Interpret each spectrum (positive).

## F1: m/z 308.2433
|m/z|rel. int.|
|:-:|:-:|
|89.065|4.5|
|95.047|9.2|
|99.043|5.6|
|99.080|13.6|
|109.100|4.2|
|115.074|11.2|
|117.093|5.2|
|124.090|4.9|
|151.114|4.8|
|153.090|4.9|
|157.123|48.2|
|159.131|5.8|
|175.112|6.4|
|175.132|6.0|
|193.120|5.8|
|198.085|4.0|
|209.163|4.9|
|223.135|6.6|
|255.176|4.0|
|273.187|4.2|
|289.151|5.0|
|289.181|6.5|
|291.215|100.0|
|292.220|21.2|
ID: Tentative composition C15H34NO5+. This ion alone may not settle the call. Retention time: 4.3 min.
Annotated peaks: m/z 99.043 C5H7O2+; m/z 99.080 C6H11O+; m/z 109.100 C8H13+; m/z 115.074 C6H11O2+; m/z 153.090 C9H13O2+; m/z 157.123 C9H17O2+; m/z 175.132 C9H19O3+; m/z 291.215 C15H31O5+ (loss of NH3)

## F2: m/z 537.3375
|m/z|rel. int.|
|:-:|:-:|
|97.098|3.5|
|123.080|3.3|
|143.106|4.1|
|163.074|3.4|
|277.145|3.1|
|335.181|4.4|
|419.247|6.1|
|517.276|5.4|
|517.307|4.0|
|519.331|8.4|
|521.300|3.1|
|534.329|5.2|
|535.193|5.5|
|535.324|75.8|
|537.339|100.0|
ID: Candidate ion formulas, none certain: C25H49N2O10+ (score 0.29, explains 64%). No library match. Retention time: 4.4 min.

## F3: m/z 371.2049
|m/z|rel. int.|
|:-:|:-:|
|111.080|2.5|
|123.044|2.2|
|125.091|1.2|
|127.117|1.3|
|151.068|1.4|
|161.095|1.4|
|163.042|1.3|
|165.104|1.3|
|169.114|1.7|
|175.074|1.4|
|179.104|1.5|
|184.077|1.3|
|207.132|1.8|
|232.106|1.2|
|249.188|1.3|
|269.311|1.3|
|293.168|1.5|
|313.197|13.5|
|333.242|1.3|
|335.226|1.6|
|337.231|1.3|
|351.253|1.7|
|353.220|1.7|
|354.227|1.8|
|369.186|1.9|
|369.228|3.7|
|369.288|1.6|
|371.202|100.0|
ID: Likely formula C17H32O7 ([M+Na]+, ion C17H32NaO7+). This ion alone may not settle the call. Retention time: 4.5 min.
Annotated peaks: m/z 111.080 C7H11O+; m/z 123.044 C7H7O2+; m/z 161.095 C11H13O+; m/z 175.074 C11H11O2+; m/z 179.104 C9H16NaO2+; m/z 313.197 C15H30NaO5+ (loss of C2H2O2); m/z 371.202 C17H32NaO7+ precursor

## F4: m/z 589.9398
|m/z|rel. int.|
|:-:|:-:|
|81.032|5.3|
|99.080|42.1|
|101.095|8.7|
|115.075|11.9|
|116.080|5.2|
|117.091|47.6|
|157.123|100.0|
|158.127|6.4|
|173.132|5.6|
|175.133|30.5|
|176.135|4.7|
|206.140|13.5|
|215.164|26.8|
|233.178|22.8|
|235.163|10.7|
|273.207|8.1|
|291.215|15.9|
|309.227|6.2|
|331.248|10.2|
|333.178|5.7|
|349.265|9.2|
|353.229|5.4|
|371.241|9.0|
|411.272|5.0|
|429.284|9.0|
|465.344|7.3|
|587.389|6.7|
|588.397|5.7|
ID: Small ions: 173.132 C13H17+, 157.123 C9H17O2+. No formula scored well. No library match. Retention time: 8.5 min.

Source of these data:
Source given for the study: Homo sapiens
Acquired on: maXis
Preparation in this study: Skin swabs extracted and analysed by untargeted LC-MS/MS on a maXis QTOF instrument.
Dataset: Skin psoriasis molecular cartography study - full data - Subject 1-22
